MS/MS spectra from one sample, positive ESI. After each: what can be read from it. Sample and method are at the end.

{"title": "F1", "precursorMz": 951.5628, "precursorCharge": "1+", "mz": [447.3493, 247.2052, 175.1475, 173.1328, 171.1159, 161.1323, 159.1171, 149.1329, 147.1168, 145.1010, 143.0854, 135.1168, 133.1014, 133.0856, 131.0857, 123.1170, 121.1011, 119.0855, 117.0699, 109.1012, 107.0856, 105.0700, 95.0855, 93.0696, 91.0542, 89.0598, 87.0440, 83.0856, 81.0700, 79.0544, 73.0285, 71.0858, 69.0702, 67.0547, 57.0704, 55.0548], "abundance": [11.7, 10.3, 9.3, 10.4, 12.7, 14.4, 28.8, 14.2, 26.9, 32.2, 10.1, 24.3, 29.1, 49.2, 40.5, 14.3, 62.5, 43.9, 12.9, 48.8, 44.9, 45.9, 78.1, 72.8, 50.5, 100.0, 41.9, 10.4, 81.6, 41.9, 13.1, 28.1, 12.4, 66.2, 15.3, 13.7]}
Fragments with one fitting formula: 173.1328 C13H17+, 161.1323 C12H17+, 159.1171 C12H15+, 149.1329 C11H17+, 147.1168 C11H15+, 145.1010 C11H13+, 143.0854 C11H11+, 135.1168 C10H15+, 131.0857 C10H11+, 123.1170 C9H15+, 119.0855 C9H11+, 117.0699 C9H9+, 109.1012 C8H13+, 107.0856 C8H11+, 105.0700 C8H9+, 95.0855 C7H11+, 93.0696 C7H9+, 91.0542 C7H7+, 89.0598 C4H9O2+, 87.0440 C4H7O2+, 83.0856 C6H11+, 81.0700 C6H9+, 79.0544 C6H7+, 73.0285 C3H5O2+, 71.0858 C5H11+, 69.0702 C5H9+, 67.0547 C5H7+, 57.0704 C4H9+, 55.0548 C4H7+. Often a marker: 91.0542 (benzyl or tropylium), 89.0598 (polyethylene glycol unit); isomers are possible. Elutes at 8.5 min.

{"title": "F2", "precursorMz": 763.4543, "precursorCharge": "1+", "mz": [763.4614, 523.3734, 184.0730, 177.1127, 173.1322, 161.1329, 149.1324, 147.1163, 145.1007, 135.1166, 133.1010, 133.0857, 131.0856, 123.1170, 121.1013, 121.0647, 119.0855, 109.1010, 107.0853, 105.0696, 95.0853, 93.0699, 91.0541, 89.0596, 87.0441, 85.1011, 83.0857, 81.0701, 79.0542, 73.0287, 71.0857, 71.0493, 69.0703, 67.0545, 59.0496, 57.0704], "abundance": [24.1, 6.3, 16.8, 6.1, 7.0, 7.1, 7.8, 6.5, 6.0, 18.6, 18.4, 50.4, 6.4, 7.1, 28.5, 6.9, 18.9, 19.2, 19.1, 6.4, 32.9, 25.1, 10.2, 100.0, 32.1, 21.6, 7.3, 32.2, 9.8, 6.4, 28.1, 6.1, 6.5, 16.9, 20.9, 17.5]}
Fragments with one fitting formula: 173.1322 C13H17+, 161.1329 C12H17+, 149.1324 C11H17+, 147.1163 C11H15+, 145.1007 C11H13+, 135.1166 C10H15+, 131.0856 C10H11+, 123.1170 C9H15+, 121.0647 C8H9O+, 119.0855 C9H11+, 109.1010 C8H13+, 107.0853 C8H11+, 105.0696 C8H9+, 95.0853 C7H11+, 93.0699 C7H9+, 91.0541 C7H7+, 89.0596 C4H9O2+, 87.0441 C4H7O2+, 85.1011 C6H13+, 83.0857 C6H11+, 81.0701 C6H9+, 79.0542 C6H7+, 73.0287 C3H5O2+, 71.0857 C5H11+, 71.0493 C4H7O+, 69.0703 C5H9+, 67.0545 C5H7+, 59.0496 C3H7O+, 57.0704 C4H9+. Often a marker: 89.0596 (polyethylene glycol unit); isomers are possible. Elutes at 8.3 min.

{"title": "F3", "precursorMz": 923.6267, "precursorCharge": "1+", "mz": [183.1168, 177.1115, 173.1324, 171.1164, 161.1324, 159.1167, 149.1327, 147.1165, 145.1010, 143.0850, 135.1163, 133.1014, 133.0858, 131.0855, 129.0696, 121.1009, 119.0854, 117.0696, 109.1012, 107.0855, 105.0698, 97.1013, 95.0854, 93.0699, 91.0541, 89.0597, 87.0440, 85.1012, 83.0855, 81.0699, 79.0544, 71.0858, 69.0700, 67.0545, 57.0703, 55.0546], "abundance": [10.3, 11.5, 21.6, 11.2, 19.2, 32.2, 16.7, 27.1, 25.6, 21.0, 37.3, 39.4, 45.5, 41.2, 10.3, 50.0, 41.6, 26.2, 36.4, 55.6, 42.4, 17.8, 77.8, 68.2, 58.6, 100.0, 49.6, 9.3, 20.4, 83.0, 37.6, 27.6, 9.1, 71.6, 27.4, 22.1], "label": ["C14H15+", "C8H17O4+", "C13H17+", "C13H15+", "C12H17+", "C12H15+", "C11H17+", "C11H15+", "C11H13+", "C11H11+", "C10H15+", "", "", "C10H11+", "C10H9+", "", "C9H11+", "C9H9+", "C8H13+", "C8H11+", "C8H9+", "C7H13+", "C7H11+", "C7H9+", "C7H7+", "C4H9O2+", "C4H7O2+", "C6H13+", "C6H11+", "C6H9+", "C6H7+", "C5H11+", "C5H9+", "C5H7+", "C4H9+", "C4H7+"]}
Ion formula probably C46H92NaO16+. This scan alone may not settle the call. Elutes at 8.4 min.
Structure candidates for C46H92O16 [M+Na]+, most likely first: CCCCCCCCCCCCCCCCCC(=O)OCCOCCOCCOCCOCCOCCOCCOCCOCCOCCOCCOCCOCCOCCO (0.29); something else (0.71)

{"title": "F4", "precursorMz": 524.4514, "precursorCharge": "1+", "mz": [507.4264, 283.1749, 177.1119, 133.0858, 97.1012, 89.0597, 85.1012, 83.0856, 73.0650, 71.0858, 57.0703], "abundance": [7.4, 7.2, 11.2, 47.8, 5.9, 100.0, 17.7, 5.4, 4.8, 26.2, 23.9], "label": ["C28H59O7+ loss of NH3", "C12H27O7+", "", "", "C7H13+", "", "C6H13+", "C6H11+", "C4H9O+", "C5H11+", "C4H9+"]}
Tentatively CCCCCCCCCCCCCCCCOCCOCCOCCOCCOCCOCCO or a related isomer (C28H58O7, [M+NH4]+). Elutes at 8.3 min.
Structure candidates for C28H58O7 [M+NH4]+, most likely first: CCCCCCCCCCCCCCCCOCCOCCOCCOCCOCCOCCO (0.66); something else (0.34)

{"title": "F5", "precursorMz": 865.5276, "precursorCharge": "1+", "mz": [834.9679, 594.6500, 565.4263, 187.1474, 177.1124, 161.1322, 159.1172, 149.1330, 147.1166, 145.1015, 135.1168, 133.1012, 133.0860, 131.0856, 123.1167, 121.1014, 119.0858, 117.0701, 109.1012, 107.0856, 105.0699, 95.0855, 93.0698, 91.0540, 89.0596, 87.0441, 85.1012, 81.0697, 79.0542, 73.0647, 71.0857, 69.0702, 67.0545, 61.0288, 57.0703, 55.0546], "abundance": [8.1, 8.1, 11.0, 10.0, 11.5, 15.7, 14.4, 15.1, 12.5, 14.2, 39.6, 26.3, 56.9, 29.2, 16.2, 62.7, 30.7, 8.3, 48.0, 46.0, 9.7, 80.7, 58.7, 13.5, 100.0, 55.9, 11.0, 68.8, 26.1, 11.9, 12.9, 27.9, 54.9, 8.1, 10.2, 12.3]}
Fragments with one fitting formula: 161.1322 C12H17+, 159.1172 C12H15+, 149.1330 C11H17+, 147.1166 C11H15+, 145.1015 C11H13+, 135.1168 C10H15+, 131.0856 C10H11+, 123.1167 C9H15+, 119.0858 C9H11+, 117.0701 C9H9+, 109.1012 C8H13+, 107.0856 C8H11+, 105.0699 C8H9+, 95.0855 C7H11+, 93.0698 C7H9+, 91.0540 C7H7+, 89.0596 C4H9O2+, 87.0441 C4H7O2+, 85.1012 C6H13+, 81.0697 C6H9+, 79.0542 C6H7+, 73.0647 C4H9O+, 71.0857 C5H11+, 69.0702 C5H9+, 67.0545 C5H7+, 61.0288 C2H5O2+, 57.0703 C4H9+, 55.0546 C4H7+. Often a marker: 89.0596 (polyethylene glycol unit); isomers are possible. Elutes at 8.5 min.

{"title": "F6", "precursorMz": 629.4224, "precursorCharge": "1+", "mz": [629.4232, 571.4182, 550.5460, 507.4143, 452.6808, 398.3670, 363.1625, 352.2355, 319.1360, 305.1563, 275.1100, 266.2127, 198.9404, 133.0855, 117.0912, 109.1009, 95.0853, 89.0597, 87.0437, 81.0699, 71.0856, 59.0495], "abundance": [100.0, 5.6, 1.0, 1.1, 1.0, 0.9, 12.7, 1.1, 9.6, 1.4, 1.3, 1.0, 1.0, 3.4, 1.1, 1.2, 1.9, 4.4, 1.1, 1.6, 3.9, 2.0], "label": ["C32H62NaO10+ (precursor)", "", "", "", "", "", "C14H28NaO9+", "", "C12H24NaO8+", "C12H26NaO7+", "C10H20NaO7+", "", "", "", "C6H13O2+", "C8H13+", "C7H11+", "C4H9O2+", "C4H7O2+", "C6H9+", "C5H11+", "C3H7O+"]}
Tentatively CCCCCCCCCCCCCCCCCC(=O)OCCOCCOCCOCCOCCOCCOCC(=O)O or a related isomer (C32H62O10, [M+Na]+). This scan alone may not settle the call. Elutes at 8.5 min.
Structure candidates for C32H62O10 [M+Na]+, most likely first: CCCCCCCCCCCCCCCCCC(=O)OCCOCCOCCOCCOCCOCCOCC(=O)O (0.67); something else (0.33)

{"title": "F7", "precursorMz": 877.5858, "precursorCharge": "1+", "mz": [877.5870, 447.3466, 313.3004, 312.2971, 311.2937, 262.2530, 177.1121, 147.1169, 134.0892, 133.0860, 131.0858, 121.1011, 119.0855, 117.0701, 109.1012, 107.0855, 105.0699, 95.0857, 93.0699, 91.0543, 90.0629, 89.0597, 87.0441, 85.1013, 83.0857, 81.0701, 79.0544, 73.0287, 71.0858, 67.0545, 59.0495, 57.0704], "abundance": [4.8, 4.3, 40.5, 83.1, 73.7, 11.1, 11.4, 8.4, 8.5, 47.6, 11.3, 9.3, 4.0, 4.7, 4.9, 11.4, 10.0, 16.8, 16.9, 10.2, 4.9, 100.0, 34.8, 10.1, 4.9, 15.4, 8.2, 4.9, 14.9, 12.2, 4.7, 12.1], "label": ["C44H86NaO15+ (precursor)", "C28H47O4+", "", "", "C20H39O2+", "", "C8H17O4+", "C11H15+", "", "", "C10H11+", "", "C9H11+", "C9H9+", "C8H13+", "C8H11+", "C8H9+", "C7H11+", "C7H9+", "C7H7+", "", "C4H9O2+", "C4H7O2+", "C6H13+", "C6H11+", "C6H9+", "C6H7+", "C3H5O2+", "C5H11+", "C5H7+", "C3H7O+", "C4H9+"]}
Tentatively CCCCCCCCCCCC(=O)OCCOCCOCCOCCOCCOCCOCCOCCOCCOCCOCCOCCOC(=O)CCCCCCC or a related isomer (C44H86O15, [M+Na]+). This ion alone may not settle the call. Elutes at 8.4 min.

{"title": "F8", "precursorMz": 541.3701, "precursorCharge": "1+", "mz": [541.3704, 483.3647, 275.1096, 231.0840, 217.1048, 59.0495], "abundance": [100.0, 2.8, 23.6, 5.2, 1.5, 1.3], "label": ["C28H54NaO8+ (precursor)", "C26H52NaO6+ loss of C2H2O2", "C10H20NaO7+", "C8H16NaO6+", "C8H18NaO5+", "C3H7O+"]}
Likely CCCCCCCCCCCCCCCCCC(=O)OCCOCCOCCOCCOCC(=O)O or a close isomer (C28H54O8, [M+Na]+). Elutes at 8.5 min.
Structure candidates for C28H54O8 [M+Na]+, most likely first: CCCCCCCCCCCCCCCCCC(=O)OCCOCCOCCOCCOCC(=O)O (0.77); something else (0.23)

{"title": "F9", "precursorMz": 665.4214, "precursorCharge": "1+", "mz": [665.4239, 606.4073, 605.4014, 546.3815, 545.3810, 485.3586, 425.3394, 177.1636, 149.1324, 135.1169, 133.0861, 123.1166, 121.1012, 119.0855, 117.0911, 115.0749, 109.1011, 107.0855, 101.0597, 97.1011, 97.0648, 95.0854, 93.0697, 89.0597, 87.0440, 85.1013, 83.0856, 81.0700, 79.0544, 71.0859, 69.0702, 67.0545, 59.0495, 57.0703, 57.0339, 55.0546], "abundance": [100.0, 9.4, 44.4, 8.7, 54.2, 40.9, 13.5, 4.0, 10.6, 12.7, 19.0, 14.7, 24.1, 4.1, 7.0, 18.8, 29.0, 12.6, 12.8, 9.5, 4.3, 45.9, 18.8, 41.1, 16.5, 9.7, 11.4, 39.6, 13.1, 9.0, 17.2, 31.2, 25.9, 10.2, 4.8, 10.4], "label": ["C35H62NaO10+ (precursor)", "", "C33H58NaO8+ loss of C2H4O2", "", "", "C29H50NaO4+", "C27H46NaO2+", "C13H21+", "C11H17+", "C10H15+", "", "C9H15+", "", "C9H11+", "C6H13O2+", "C6H11O2+", "C8H13+", "C8H11+", "C5H9O2+", "C7H13+", "C6H9O+", "C7H11+", "C7H9+", "", "C4H7O2+", "C6H13+", "C6H11+", "C6H9+", "C6H7+", "C5H11+", "C5H9+", "C5H7+", "C3H7O+", "C4H9+", "C3H5O+", "C4H7+"]}
Ion formula probably C35H62NaO10+. Elutes at 8.3 min.

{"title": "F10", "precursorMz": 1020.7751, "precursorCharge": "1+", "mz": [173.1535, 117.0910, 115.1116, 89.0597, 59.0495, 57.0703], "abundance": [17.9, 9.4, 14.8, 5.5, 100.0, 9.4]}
Fragments with one fitting formula: 173.1535 C10H21O2+, 117.0910 C6H13O2+, 115.1116 C7H15O+, 89.0597 C4H9O2+, 59.0495 C3H7O+, 57.0703 C4H9+. Elutes at 8.4 min.

{"title": "F11", "precursorMz": 441.3542, "precursorCharge": "1+", "mz": [441.3549, 372.8433, 349.8943, 109.1012, 95.0853, 89.0592, 86.0318, 85.1012, 85.0285, 72.9835, 67.0545], "abundance": [100.0, 1.7, 1.6, 1.9, 5.7, 5.5, 1.7, 1.8, 22.5, 1.5, 1.1], "label": ["C24H50NaO5+ (precursor)", "", "", "C8H13+", "C7H11+", "", "", "C6H13+", "C4H5O2+", "", "C5H7+"]}
Tentatively 2-[2-[2-(2-hexadecoxyethoxy)ethoxy]ethoxy]ethanol, CCCCCCCCCCCCCCCCOCCOCCOCCOCCO or a related isomer (C24H50O5, [M+Na]+). Class: Organooxygen compounds. This ion alone may not settle the call. Elutes at 8.4 min.

{"title": "F12", "precursorMz": 918.6718, "precursorCharge": "1+", "mz": [421.3829, 312.2961, 311.2939, 199.1475, 185.1322, 177.1118, 173.1319, 171.1166, 161.1318, 159.1168, 157.1011, 149.1320, 147.1167, 145.1009, 135.1165, 133.1011, 133.0859, 131.0855, 121.1012, 119.0856, 117.0698, 109.1013, 107.0854, 105.0700, 95.0855, 93.0700, 91.0542, 89.0597, 87.0441, 81.0699, 79.0544, 71.0856, 69.0701, 67.0545, 59.0495, 57.0703], "abundance": [14.9, 7.4, 100.0, 7.4, 9.7, 8.8, 9.9, 8.4, 10.0, 9.9, 9.0, 8.0, 11.2, 13.7, 15.0, 15.9, 26.5, 16.2, 18.6, 16.9, 9.1, 13.9, 12.0, 13.9, 28.3, 17.2, 16.8, 59.1, 15.5, 24.7, 13.0, 7.4, 7.5, 18.5, 21.4, 10.9], "label": ["C31H49+", "", "C20H39O2+", "C15H19+", "C14H17+", "C8H17O4+", "C13H17+", "C13H15+", "C12H17+", "C12H15+", "C12H13+", "C11H17+", "C11H15+", "C11H13+", "C10H15+", "", "", "C10H11+", "", "C9H11+", "C9H9+", "C8H13+", "C8H11+", "C8H9+", "C7H11+", "C7H9+", "C7H7+", "C4H9O2+", "C4H7O2+", "C6H9+", "C6H7+", "C5H11+", "C5H9+", "C5H7+", "C3H7O+", "C4H9+"]}
Tentatively CCCCCCCCCCCCCCCCCC(=O)OCCOCCOCCOCCOCCOCCOCCOCCOCCOCCOCCOCCOCCOCCO or a related isomer (C46H92O16, [M+NH4]+). This scan alone may not settle the call. Elutes at 8.4 min.
Structure candidates for C46H92O16 [M+NH4]+, most likely first: CCCCCCCCCCCCCCCCCC(=O)OCCOCCOCCOCCOCCOCCOCCOCCOCCOCCOCCOCCOCCOCCO (0.65); something else (0.35)

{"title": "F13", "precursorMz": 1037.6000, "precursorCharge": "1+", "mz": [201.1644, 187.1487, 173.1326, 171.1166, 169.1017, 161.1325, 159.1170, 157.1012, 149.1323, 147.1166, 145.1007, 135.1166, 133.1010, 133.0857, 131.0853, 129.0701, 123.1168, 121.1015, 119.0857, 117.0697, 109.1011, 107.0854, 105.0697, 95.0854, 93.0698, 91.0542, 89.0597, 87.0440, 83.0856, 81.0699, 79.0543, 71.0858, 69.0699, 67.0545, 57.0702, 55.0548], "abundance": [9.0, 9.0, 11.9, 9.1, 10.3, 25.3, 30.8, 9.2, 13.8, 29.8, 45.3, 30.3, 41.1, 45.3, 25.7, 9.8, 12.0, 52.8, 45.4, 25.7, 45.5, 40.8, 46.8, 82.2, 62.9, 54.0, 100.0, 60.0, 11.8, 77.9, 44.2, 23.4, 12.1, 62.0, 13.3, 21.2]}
Fragments with one fitting formula: 173.1326 C13H17+, 171.1166 C13H15+, 169.1017 C13H13+, 161.1325 C12H17+, 159.1170 C12H15+, 157.1012 C12H13+, 149.1323 C11H17+, 147.1166 C11H15+, 145.1007 C11H13+, 135.1166 C10H15+, 131.0853 C10H11+, 129.0701 C10H9+, 123.1168 C9H15+, 119.0857 C9H11+, 117.0697 C9H9+, 109.1011 C8H13+, 107.0854 C8H11+, 105.0697 C8H9+, 95.0854 C7H11+, 93.0698 C7H9+, 91.0542 C7H7+, 89.0597 C4H9O2+, 87.0440 C4H7O2+, 83.0856 C6H11+, 81.0699 C6H9+, 79.0543 C6H7+, 71.0858 C5H11+, 69.0699 C5H9+, 67.0545 C5H7+, 57.0702 C4H9+, 55.0548 C4H7+. Often a marker: 91.0542 (benzyl or tropylium), 89.0597 (polyethylene glycol unit); isomers are possible. Elutes at 8.5 min.

{"title": "F14", "precursorMz": 612.5037, "precursorCharge": "1+", "mz": [177.1120, 133.0858, 117.0907, 97.1011, 89.0597, 87.0440, 85.1012, 83.0856, 73.0650, 71.0857, 69.0702, 57.0703], "abundance": [15.4, 52.7, 6.5, 6.8, 100.0, 7.1, 17.4, 5.6, 7.8, 24.9, 4.3, 22.9], "label": ["", "", "C6H13O2+", "C7H13+", "", "C4H7O2+", "C6H13+", "C6H11+", "C4H9O+", "C5H11+", "C5H9+", "C4H9+"]}
Tentatively CCCCCCCCCCCCOCCOCCOCCOCCOCCOCCOCCOCCOCCCC or a related isomer (C32H66O9, [M+NH4]+). Elutes at 8.3 min.
Structure candidates for C32H66O9 [M+NH4]+, most likely first: CCCCCCCCCCCCOCCOCCOCCOCCOCCOCCOCCOCCOCCCC (0.64); CCCCCCCCCCCCCCCCOCCOCCOCCOCCOCCOCCOCCOCCO (0.04); something else (0.32)

{"title": "F15", "precursorMz": 637.3897, "precursorCharge": "1+", "mz": [637.3918, 577.3697, 517.3482, 457.3247, 447.3462, 397.3081, 315.3040, 189.1629, 175.1482, 163.1478, 161.1325, 149.1323, 147.1168, 135.1165, 133.1012, 133.0857, 123.1166, 121.1011, 119.0854, 109.1011, 107.0855, 105.0699, 95.0855, 93.0698, 91.0542, 89.0597, 87.0439, 85.1013, 83.0856, 81.0699, 79.0543, 71.0859, 69.0701, 67.0545, 59.0496, 57.0703], "abundance": [100.0, 48.5, 34.7, 23.7, 9.8, 6.0, 21.8, 6.0, 12.9, 10.6, 6.4, 13.2, 17.2, 20.8, 17.6, 21.7, 17.6, 34.0, 21.1, 26.7, 22.1, 18.7, 59.5, 33.5, 16.4, 49.8, 14.6, 11.4, 16.3, 49.1, 21.3, 21.1, 14.8, 33.2, 5.5, 14.2], "label": ["C33H58NaO10+ (precursor)", "C31H54NaO8+ loss of C2H4O2", "C29H50NaO6+", "", "", "C25H42NaO2+", "C23H39+", "C14H21+", "C13H19+", "C12H19+", "C12H17+", "C11H17+", "C11H15+", "C10H15+", "", "", "C9H15+", "", "C9H11+", "C8H13+", "C8H11+", "C8H9+", "C7H11+", "C7H9+", "C7H7+", "C4H9O2+", "C4H7O2+", "C6H13+", "C6H11+", "C6H9+", "C6H7+", "C5H11+", "C5H9+", "C5H7+", "C3H7O+", "C4H9+"]}
Ion formula probably C33H58NaO10+. Elutes at 8.3 min.

{"title": "F16", "precursorMz": 967.6541, "precursorCharge": "1+", "mz": [967.6501, 673.5988, 189.1642, 185.1322, 177.1122, 171.1168, 159.1175, 147.1169, 147.0808, 145.1018, 135.1170, 133.1011, 133.0865, 131.0857, 131.0699, 121.1011, 119.0858, 117.0911, 117.0699, 109.1013, 107.0858, 105.0699, 95.0855, 93.0700, 91.0543, 89.0596, 87.0440, 85.1013, 81.0701, 79.0546, 73.0286, 71.0859, 69.0702, 69.0337, 67.0546, 57.0704], "abundance": [6.8, 5.2, 5.0, 5.5, 18.7, 9.8, 6.7, 7.9, 5.7, 5.1, 15.0, 22.9, 38.1, 16.1, 5.5, 10.1, 25.8, 5.5, 9.2, 8.8, 16.2, 7.8, 25.7, 30.5, 27.6, 100.0, 49.3, 16.6, 31.5, 22.4, 7.1, 27.0, 6.9, 5.0, 22.8, 7.6], "label": ["C48H96NaO17+ (precursor)", "C40H81O7+", "C14H21+", "C14H17+", "C8H17O4+", "C13H15+", "C12H15+", "C11H15+", "C10H11O+", "C11H13+", "C10H15+", "", "", "C10H11+", "C6H11O3+", "", "C9H11+", "C6H13O2+", "C9H9+", "C8H13+", "C8H11+", "C8H9+", "C7H11+", "C7H9+", "C7H7+", "C4H9O2+", "C4H7O2+", "C6H13+", "C6H9+", "C6H7+", "C3H5O2+", "C5H11+", "C5H9+", "C4H5O+", "C5H7+", "C4H9+"]}
C48H96NaO17+; most likely C48H96O17 as [M+Na]+. No structure assigned. This ion alone may not settle the call. Elutes at 8.3 min.

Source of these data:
Sample origin: Homo sapiens
Acquired on: Q Exactive
Study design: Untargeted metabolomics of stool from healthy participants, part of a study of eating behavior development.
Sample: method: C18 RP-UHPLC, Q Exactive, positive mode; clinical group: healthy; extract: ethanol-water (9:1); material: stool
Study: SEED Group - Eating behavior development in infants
Tags: Metabolomics
